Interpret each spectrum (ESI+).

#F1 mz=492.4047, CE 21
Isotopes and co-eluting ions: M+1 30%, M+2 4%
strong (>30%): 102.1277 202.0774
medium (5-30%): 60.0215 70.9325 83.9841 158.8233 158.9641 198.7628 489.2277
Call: Tentative composition C30H54NO4+. This scan alone may not settle the call. It comes off at 0.0 min.

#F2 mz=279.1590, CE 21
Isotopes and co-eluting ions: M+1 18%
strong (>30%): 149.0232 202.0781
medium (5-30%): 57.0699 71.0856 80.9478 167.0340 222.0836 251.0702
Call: Tentatively MEHP, CCCCC(CC)COC(=O)c1ccccc1C(=O)O (C16H22O4, [M+H]+). Class: Benzene and substituted derivatives. It comes off at 0.0 min.
Structure candidates for C16H22O4 [M+H]+, most likely first: MEHP, CCCCC(CC)COC(=O)c1ccccc1C(=O)O 52%; Octyl hydrogen phthalate, CCCCCCCCOC(=O)c1ccccc1C(=O)O 5%; not listed 43%
Peaks: 167.0340 C8H7O4+; 149.0232 C8H5O3+; 71.0856 C5H11+; 57.0699 C4H9+

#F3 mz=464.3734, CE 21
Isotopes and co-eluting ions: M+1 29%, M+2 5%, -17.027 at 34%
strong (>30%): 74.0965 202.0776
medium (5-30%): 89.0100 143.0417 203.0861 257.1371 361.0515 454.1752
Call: Tentative composition C28H50NO4+. This scan alone may not settle the call. It comes off at 0.0 min.

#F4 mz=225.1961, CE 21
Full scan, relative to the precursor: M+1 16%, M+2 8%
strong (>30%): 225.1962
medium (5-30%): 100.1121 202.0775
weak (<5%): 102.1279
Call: Tentative composition C13H25N2O+. It comes off at 0.0 min.

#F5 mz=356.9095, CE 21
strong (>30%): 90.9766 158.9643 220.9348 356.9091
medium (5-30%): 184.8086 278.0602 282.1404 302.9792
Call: Likely inorganic or metal-containing ion. It comes off at 0.1 min.

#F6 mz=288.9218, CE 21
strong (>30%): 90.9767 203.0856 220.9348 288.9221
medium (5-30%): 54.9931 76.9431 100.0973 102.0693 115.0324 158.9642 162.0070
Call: Likely inorganic or metal-containing ion. It comes off at 0.1 min.

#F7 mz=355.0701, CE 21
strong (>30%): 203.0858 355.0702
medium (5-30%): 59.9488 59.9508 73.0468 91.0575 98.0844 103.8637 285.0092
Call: Likely siloxane background ion. It comes off at 0.1 min.

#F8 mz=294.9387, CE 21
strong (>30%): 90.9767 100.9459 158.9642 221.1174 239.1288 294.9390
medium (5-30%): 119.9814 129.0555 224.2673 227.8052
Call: Reads as salt cluster ion (C4H4O8Na5+). This scan alone may not settle the call. It comes off at 0.1 min.

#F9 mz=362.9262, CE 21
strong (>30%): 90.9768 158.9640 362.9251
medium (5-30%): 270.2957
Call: Reads as salt cluster ion (C5HO6F6Na4+). This scan alone may not settle the call. It comes off at 0.1 min.

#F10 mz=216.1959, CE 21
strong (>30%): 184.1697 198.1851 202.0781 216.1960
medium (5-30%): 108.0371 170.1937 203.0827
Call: Ion formula C12H26NO2+; adduct and structure open. It comes off at 0.1 min.

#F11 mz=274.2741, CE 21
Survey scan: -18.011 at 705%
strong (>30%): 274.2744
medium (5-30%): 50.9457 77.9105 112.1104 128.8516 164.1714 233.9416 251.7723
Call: Tentative composition C16H36NO2+. It comes off at 0.1 min.

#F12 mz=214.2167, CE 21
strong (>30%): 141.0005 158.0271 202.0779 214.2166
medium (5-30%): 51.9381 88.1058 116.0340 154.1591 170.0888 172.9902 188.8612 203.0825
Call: Tentative composition C13H28NO+. Much of the strong signal is not assigned to this ion. It comes off at 0.1 min.

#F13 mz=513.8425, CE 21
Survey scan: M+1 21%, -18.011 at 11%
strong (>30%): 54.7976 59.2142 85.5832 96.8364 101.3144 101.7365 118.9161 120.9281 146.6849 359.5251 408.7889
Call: Likely inorganic or metal-containing ion. This scan alone may not settle the call. It comes off at 0.1 min.

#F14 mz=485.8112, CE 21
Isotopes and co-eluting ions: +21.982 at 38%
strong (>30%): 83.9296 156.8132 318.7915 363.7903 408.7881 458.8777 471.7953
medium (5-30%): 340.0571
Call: Likely inorganic or metal-containing ion. It comes off at 0.1 min.

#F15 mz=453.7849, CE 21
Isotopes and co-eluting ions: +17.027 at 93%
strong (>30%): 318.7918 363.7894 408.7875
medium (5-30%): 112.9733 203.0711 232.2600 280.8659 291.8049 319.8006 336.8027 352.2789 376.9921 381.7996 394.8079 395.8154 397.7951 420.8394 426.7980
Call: Likely inorganic or metal-containing ion. It comes off at 0.1 min.

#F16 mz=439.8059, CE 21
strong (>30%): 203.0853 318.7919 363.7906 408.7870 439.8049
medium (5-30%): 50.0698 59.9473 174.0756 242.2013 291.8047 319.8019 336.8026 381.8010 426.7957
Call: Likely inorganic or metal-containing ion. It comes off at 0.1 min.

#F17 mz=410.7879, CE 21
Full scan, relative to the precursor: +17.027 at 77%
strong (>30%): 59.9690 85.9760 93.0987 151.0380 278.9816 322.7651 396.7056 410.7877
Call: Likely inorganic or metal-containing ion. It comes off at 0.2 min.

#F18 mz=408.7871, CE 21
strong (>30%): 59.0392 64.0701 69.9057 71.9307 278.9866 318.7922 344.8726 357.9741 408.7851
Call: Likely inorganic or metal-containing ion. It comes off at 0.2 min.

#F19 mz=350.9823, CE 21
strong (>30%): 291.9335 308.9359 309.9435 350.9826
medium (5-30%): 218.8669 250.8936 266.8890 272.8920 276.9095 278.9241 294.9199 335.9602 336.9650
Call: Likely inorganic or metal-containing ion. It comes off at 0.2 min.

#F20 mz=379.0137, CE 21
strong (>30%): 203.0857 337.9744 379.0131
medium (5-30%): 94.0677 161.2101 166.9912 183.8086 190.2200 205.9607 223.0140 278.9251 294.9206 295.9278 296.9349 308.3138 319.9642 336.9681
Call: Likely inorganic or metal-containing ion. It comes off at 0.2 min.

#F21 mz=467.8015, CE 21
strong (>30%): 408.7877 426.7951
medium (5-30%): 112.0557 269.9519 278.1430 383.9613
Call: Likely inorganic or metal-containing ion. It comes off at 0.2 min.

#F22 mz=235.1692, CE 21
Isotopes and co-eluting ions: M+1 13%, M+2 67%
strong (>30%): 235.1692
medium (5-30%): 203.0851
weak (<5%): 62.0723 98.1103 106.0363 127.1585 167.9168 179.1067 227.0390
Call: Tentative composition C15H23O2+. This scan alone may not settle the call. It comes off at 0.2 min.

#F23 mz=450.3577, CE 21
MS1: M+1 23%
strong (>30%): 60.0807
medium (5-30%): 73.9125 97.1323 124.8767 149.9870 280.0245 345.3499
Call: Tentative composition C27H48NO4+. It comes off at 0.2 min.
Peaks: 60.0807 C3H10N+

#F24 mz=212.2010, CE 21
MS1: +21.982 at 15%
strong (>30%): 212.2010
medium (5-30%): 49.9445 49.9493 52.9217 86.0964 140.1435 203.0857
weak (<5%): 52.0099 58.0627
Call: Tentative composition C13H26NO+. This scan alone may not settle the call. It comes off at 0.2 min.

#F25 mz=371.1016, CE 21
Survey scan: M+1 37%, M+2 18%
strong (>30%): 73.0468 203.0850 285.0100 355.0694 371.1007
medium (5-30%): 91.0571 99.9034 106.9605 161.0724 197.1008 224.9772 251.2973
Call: Likely siloxane background ion. It comes off at 0.2 min.

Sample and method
Species: Homo sapiens; human cytomegalovirus
MS platform: Thermo Orbitrap Exploris 240
Dose: 100 ug/mL
Time: 72 hours post infection
Method: positive mode, reversed phase C18
Material: cultured primary fibroblast cells
Strain: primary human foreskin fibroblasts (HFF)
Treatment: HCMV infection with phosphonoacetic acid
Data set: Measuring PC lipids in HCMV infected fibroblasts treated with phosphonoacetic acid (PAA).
